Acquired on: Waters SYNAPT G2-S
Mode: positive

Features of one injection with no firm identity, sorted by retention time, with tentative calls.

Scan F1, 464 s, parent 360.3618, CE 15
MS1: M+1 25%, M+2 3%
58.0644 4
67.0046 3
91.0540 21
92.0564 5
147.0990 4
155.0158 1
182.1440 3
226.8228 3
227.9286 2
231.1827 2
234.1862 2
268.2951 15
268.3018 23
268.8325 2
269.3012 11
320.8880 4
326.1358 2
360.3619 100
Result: Main product ions: 268.3018 C18H38N+, 91.0540 C7H7+, 58.0644 C3H8N+. Tentatively Cetalkonium, CCCCCCCCCCCCCCCC[N+](C)(C)Cc1ccccc1 or a related isomer (C25H46N, [M]+).

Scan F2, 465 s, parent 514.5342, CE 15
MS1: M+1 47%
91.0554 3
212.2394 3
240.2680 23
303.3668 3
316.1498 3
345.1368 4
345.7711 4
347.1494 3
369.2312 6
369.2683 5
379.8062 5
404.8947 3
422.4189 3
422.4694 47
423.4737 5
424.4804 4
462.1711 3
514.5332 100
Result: Peaks explained: 422.4694 C29H60N+, 240.2680 C16H34N+, 91.0554 C7H7+. Best ion formula, uncertain: C36H68N+.
Candidates for C36H68N [M]+, with the chance of each: benzyl-methyl-di(tetradecyl)azanium, CCCCCCCCCCCCCC[N+](C)(CCCCCCCCCCCCCC)Cc1ccccc1 37% | other 63%

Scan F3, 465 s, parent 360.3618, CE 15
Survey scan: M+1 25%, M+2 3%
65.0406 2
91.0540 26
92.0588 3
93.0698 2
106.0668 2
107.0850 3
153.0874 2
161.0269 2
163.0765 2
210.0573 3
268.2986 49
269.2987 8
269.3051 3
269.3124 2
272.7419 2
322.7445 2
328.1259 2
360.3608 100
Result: Tentatively Cetalkonium, CCCCCCCCCCCCCCCC[N+](C)(C)Cc1ccccc1 or a related isomer (C25H46N, [M]+). This scan alone may not settle the call.
Candidates, with the chance of each: Cetalkonium, CCCCCCCCCCCCCCCC[N+](C)(C)Cc1ccccc1 as [M]+ 58% | N-benzyloctadecan-1-amine, CCCCCCCCCCCCCCCCCCNCc1ccccc1 as [M+H]+ 4% | other 38%

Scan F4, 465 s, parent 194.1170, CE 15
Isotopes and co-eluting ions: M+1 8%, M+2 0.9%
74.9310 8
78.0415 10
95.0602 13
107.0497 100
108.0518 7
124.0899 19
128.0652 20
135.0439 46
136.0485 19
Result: Mass differences fit C3H9N to 135.0439. Best ion formula, uncertain: C11H16NO2+. This scan alone may not settle the call.

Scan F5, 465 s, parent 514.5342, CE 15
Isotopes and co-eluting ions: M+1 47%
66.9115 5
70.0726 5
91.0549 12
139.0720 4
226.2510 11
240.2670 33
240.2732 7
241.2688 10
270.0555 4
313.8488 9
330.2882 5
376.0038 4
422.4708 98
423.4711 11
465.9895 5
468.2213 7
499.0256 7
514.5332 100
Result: Mass differences fit C3H9NO2 to 423.4711. Candidate ion formulas, none certain: C36H68N+ (40% of fragment height).

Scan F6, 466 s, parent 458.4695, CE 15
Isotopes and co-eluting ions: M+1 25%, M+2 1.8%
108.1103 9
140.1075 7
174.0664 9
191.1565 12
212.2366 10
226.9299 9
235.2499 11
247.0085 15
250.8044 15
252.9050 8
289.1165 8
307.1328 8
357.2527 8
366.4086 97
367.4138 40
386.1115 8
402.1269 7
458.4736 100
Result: Fragment formulas: 366.4086 C25H52N+, 212.2366 C14H30N+. C32H60N+; most likely C32H60N as [M]+. No structure assigned.
Candidates, with the chance of each: benzyl-didodecyl-methylazanium, CCCCCCCCCCCC[N+](C)(CCCCCCCCCCCC)Cc1ccccc1 as [M]+ 45% | N-benzyl-N-methyltetracosan-1-amine, CCCCCCCCCCCCCCCCCCCCCCCCN(C)Cc1ccccc1 as [M+H]+ 4% | other 51%

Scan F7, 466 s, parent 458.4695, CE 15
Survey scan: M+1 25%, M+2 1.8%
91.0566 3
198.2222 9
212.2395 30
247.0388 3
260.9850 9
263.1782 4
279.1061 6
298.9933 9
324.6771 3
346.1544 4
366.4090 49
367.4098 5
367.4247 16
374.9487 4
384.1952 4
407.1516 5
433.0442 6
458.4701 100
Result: Peaks explained: 367.4247 C26H55+, 366.4090 C25H52N+, 198.2222 C13H28N+. C32H60N+; most likely C32H60N as [M]+. No structure assigned.
Candidates for C32H60N [M]+, with the chance of each: benzyl-didodecyl-methylazanium, CCCCCCCCCCCC[N+](C)(CCCCCCCCCCCC)Cc1ccccc1 38% | benzyl-dimethyl-tricosylazanium, CCCCCCCCCCCCCCCCCCCCCCC[N+](C)(C)Cc1ccccc1 14% | other 48%

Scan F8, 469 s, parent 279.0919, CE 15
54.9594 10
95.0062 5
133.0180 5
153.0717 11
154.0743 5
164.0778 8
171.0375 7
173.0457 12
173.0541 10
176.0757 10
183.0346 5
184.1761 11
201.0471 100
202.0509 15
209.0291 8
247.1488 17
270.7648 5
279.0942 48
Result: Mass differences fit C6H6 to 201.0471. [M+H]+ of C18H15OP; best candidate, uncertain: Triphenylphosphine oxide, O=P(c1ccccc1)(c1ccccc1)c1ccccc1.
Candidates for C18H15OP [M+H]+, with the chance of each: Triphenylphosphine oxide, O=P(c1ccccc1)(c1ccccc1)c1ccccc1 62% | other 38%

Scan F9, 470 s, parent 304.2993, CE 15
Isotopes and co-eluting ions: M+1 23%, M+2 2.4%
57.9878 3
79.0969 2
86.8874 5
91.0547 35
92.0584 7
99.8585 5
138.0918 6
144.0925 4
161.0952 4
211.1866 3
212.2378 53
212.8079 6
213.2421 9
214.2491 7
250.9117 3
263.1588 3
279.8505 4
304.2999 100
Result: Assigned ions: 212.2378 C14H30N+, 91.0547 C7H7+. Tentatively Benzododecinium, CCCCCCCCCCCC[N+](C)(C)Cc1ccccc1 or a related isomer (C21H38N, [M]+).
Candidates for C21H38N [M]+, with the chance of each: Benzododecinium, CCCCCCCCCCCC[N+](C)(C)Cc1ccccc1 62% | benzyl-(2-ethyldecyl)-dimethylazanium, CCCCCCCCC(CC)C[N+](C)(C)Cc1ccccc1 5% | other 33%

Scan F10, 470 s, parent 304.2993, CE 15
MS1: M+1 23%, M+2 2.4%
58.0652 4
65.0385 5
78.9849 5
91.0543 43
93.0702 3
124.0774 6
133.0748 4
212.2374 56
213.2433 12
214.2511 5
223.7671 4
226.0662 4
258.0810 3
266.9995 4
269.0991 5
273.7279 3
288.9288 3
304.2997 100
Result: Fragments: 212.2374 C14H30N+, 91.0543 C7H7+. [M]+ of C21H38N; probably Benzododecinium, CCCCCCCCCCCC[N+](C)(C)Cc1ccccc1 or a near isomer. Class: Benzene and substituted derivatives.
Candidates for C21H38N [M]+, with the chance of each: Benzododecinium, CCCCCCCCCCCC[N+](C)(C)Cc1ccccc1 44% | other 56%

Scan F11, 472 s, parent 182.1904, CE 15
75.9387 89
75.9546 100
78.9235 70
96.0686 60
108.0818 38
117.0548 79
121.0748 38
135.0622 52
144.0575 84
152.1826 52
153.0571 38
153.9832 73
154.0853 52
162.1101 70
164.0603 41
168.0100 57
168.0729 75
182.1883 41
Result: Best ion formula, uncertain: C12H24N+. Some main peaks are unassigned, so the spectrum may be mixed. The spectrum may be mixed.

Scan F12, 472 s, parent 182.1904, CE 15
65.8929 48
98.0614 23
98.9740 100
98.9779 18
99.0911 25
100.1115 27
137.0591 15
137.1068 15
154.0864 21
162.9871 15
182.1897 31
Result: Best ion formula, uncertain: C12H24N+. Some main peaks are unassigned, so the spectrum may be mixed. The spectrum may be mixed.

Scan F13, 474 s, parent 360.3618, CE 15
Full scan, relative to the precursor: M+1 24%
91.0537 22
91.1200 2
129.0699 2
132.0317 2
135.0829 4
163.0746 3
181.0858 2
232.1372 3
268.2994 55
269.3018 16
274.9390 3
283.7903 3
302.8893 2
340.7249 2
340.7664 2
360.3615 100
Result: Tentatively Cetalkonium, CCCCCCCCCCCCCCCC[N+](C)(C)Cc1ccccc1 or a related isomer (C25H46N, [M]+). This scan alone may not settle the call.
Candidates, with the chance of each: Cetalkonium, CCCCCCCCCCCCCCCC[N+](C)(C)Cc1ccccc1 as [M]+ 58% | N-benzyloctadecan-1-amine, CCCCCCCCCCCCCCCCCCNCc1ccccc1 as [M+H]+ 4% | other 38%

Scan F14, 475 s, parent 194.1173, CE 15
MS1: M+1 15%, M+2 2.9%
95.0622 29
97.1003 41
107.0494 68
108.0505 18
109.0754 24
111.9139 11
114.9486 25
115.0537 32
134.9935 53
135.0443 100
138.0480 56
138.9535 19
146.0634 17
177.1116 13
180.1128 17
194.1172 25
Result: Mass differences fit C3H9N to 135.0443. Main product ions: 135.0443 C8H7O2+, 107.0494 C7H7O+, 97.1003 C7H13+. Best ion formula, uncertain: C11H16NO2+.

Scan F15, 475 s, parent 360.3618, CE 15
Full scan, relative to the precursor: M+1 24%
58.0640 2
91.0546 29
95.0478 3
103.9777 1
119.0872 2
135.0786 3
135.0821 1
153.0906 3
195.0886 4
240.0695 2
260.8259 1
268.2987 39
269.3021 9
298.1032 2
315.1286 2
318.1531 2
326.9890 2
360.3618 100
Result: Tentatively Cetalkonium, CCCCCCCCCCCCCCCC[N+](C)(C)Cc1ccccc1 or a related isomer (C25H46N, [M]+). This scan alone may not settle the call.
Candidates for C25H46N [M]+, with the chance of each: Cetalkonium, CCCCCCCCCCCCCCCC[N+](C)(C)Cc1ccccc1 57% | benzyl-decyl-heptyl-methylazanium, CCCCCCCCCC[N+](C)(CCCCCCC)Cc1ccccc1 11% | benzyl-ethyl-methyl-pentadecylazanium, CCCCCCCCCCCCCCC[N+](C)(CC)Cc1ccccc1 4% | other 28%

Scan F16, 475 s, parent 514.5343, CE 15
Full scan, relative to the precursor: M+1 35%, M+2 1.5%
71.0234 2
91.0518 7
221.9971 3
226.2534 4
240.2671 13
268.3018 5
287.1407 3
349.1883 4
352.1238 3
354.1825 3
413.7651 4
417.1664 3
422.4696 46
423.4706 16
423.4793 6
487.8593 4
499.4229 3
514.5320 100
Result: Best ion formula, uncertain: C36H68N+.
Candidates for C36H68N [M]+, with the chance of each: benzyl-methyl-di(tetradecyl)azanium, CCCCCCCCCCCCCC[N+](C)(CCCCCCCCCCCCCC)Cc1ccccc1 37% | other 63%

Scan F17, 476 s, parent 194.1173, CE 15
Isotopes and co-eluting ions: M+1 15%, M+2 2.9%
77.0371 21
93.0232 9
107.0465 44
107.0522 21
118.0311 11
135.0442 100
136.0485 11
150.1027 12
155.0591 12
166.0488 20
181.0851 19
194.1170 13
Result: Mass differences fit C3H9N to 135.0442. Best ion formula, uncertain: C11H16NO2+. This scan alone may not settle the call.

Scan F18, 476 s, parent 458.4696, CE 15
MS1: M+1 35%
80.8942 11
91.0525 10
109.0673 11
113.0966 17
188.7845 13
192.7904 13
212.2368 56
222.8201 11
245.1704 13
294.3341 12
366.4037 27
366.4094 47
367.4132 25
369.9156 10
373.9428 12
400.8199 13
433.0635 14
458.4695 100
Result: Peaks explained: 366.4094 C25H52N+, 212.2368 C14H30N+. Tentatively benzyl-didodecyl-methylazanium, CCCCCCCCCCCC[N+](C)(CCCCCCCCCCCC)Cc1ccccc1 or a related isomer (C32H60N, [M]+).

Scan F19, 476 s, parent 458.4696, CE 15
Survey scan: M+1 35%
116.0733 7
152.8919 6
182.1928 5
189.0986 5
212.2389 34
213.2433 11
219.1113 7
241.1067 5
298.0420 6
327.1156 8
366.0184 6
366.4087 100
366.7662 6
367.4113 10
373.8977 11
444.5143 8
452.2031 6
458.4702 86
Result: Fragments: 366.4087 C25H52N+, 212.2389 C14H30N+. C32H60N+; most likely C32H60N as [M]+. No structure assigned.
Candidates for C32H60N [M]+, with the chance of each: benzyl-didodecyl-methylazanium, CCCCCCCCCCCC[N+](C)(CCCCCCCCCCCC)Cc1ccccc1 38% | benzyl-dimethyl-tricosylazanium, CCCCCCCCCCCCCCCCCCCCCCC[N+](C)(C)Cc1ccccc1 15% | other 47%

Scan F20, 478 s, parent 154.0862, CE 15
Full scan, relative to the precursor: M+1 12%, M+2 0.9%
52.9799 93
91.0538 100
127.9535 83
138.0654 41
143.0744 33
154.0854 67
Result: Best ion formula, uncertain: C8H12NO2+.

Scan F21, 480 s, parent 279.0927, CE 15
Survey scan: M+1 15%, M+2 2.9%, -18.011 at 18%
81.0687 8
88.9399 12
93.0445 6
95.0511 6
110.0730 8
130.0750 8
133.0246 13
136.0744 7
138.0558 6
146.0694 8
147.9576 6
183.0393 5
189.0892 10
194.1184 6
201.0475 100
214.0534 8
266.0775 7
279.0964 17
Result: Mass differences fit C6H6 to 201.0475. [M+H]+ of C18H15OP; best candidate, uncertain: Triphenylphosphine oxide, O=P(c1ccccc1)(c1ccccc1)c1ccccc1.
Candidates for C18H15OP [M+H]+, with the chance of each: Triphenylphosphine oxide, O=P(c1ccccc1)(c1ccccc1)c1ccccc1 62% | other 38%

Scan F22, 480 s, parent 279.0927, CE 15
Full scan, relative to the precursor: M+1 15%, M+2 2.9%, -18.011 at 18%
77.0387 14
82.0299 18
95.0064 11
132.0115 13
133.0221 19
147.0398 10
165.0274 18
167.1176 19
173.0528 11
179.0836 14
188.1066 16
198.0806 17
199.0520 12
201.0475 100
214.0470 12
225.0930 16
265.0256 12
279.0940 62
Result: Mass differences fit C6H6 to 201.0475. [M+H]+ of C18H15OP; best candidate, uncertain: Triphenylphosphine oxide, O=P(c1ccccc1)(c1ccccc1)c1ccccc1.

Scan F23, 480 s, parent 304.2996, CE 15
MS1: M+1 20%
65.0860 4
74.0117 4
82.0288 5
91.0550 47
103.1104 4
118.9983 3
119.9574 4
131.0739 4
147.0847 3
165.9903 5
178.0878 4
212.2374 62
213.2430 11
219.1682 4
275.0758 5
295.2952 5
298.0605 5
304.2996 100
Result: Tentatively Benzododecinium, CCCCCCCCCCCC[N+](C)(C)Cc1ccccc1 or a related isomer (C21H38N, [M]+). Class: Benzene and substituted derivatives.
Candidates, with the chance of each: Benzododecinium, CCCCCCCCCCCC[N+](C)(C)Cc1ccccc1 as [M]+ 62% | N-benzyltetradecan-1-amine, CCCCCCCCCCCCCCNCc1ccccc1 as [M+H]+ 3% | other 35%

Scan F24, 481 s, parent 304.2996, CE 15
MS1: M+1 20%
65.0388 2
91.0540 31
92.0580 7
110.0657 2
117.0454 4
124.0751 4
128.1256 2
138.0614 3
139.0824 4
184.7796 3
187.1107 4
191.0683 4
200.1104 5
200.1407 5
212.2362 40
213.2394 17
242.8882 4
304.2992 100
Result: Tentatively Benzododecinium, CCCCCCCCCCCC[N+](C)(C)Cc1ccccc1 or a related isomer (C21H38N, [M]+). This scan alone may not settle the call.
Candidates, with the chance of each: Benzododecinium, CCCCCCCCCCCC[N+](C)(C)Cc1ccccc1 as [M]+ 58% | N-benzyltetradecan-1-amine, CCCCCCCCCCCCCCNCc1ccccc1 as [M+H]+ 3% | other 39%

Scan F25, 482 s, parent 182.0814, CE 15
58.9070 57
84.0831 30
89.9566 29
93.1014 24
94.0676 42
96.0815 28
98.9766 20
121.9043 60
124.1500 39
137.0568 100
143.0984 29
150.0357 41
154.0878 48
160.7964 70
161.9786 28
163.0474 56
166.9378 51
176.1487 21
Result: Mass differences fit CO to 154.0878. Low-mass fragments fit 96.0815 C6H10N+. The spectrum may be mixed.
